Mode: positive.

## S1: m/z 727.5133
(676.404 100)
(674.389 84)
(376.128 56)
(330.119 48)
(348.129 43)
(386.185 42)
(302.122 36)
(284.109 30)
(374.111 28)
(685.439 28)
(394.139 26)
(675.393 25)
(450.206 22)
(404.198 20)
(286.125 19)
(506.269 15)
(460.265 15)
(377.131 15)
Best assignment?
Tentative composition C38H73NNaO10+. What was isolated is the M+1 isotope of that ion. Retention 6.6 min.

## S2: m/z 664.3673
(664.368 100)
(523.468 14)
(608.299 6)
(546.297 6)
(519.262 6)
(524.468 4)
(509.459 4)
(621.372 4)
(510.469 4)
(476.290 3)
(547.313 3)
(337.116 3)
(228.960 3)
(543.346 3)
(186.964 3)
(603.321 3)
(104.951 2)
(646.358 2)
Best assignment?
Neutral losses: H2O to 646.358, C4H8 to 608.299. Formula: undetermined. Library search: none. Retention 5.8 min.

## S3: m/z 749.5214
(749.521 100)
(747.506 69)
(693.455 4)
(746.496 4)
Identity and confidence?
Formula candidates: C43H73O10+ (score 0.29, explains 93%). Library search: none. Retention 7.5 min.

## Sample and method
Sample origin: Pseudomonas fluorescens
Mass spectrometer: impact HD
Setting: growth temperature 28 C
Strain: DSM 106121
Extract: methanol
Medium: DSMZ medium 1
Data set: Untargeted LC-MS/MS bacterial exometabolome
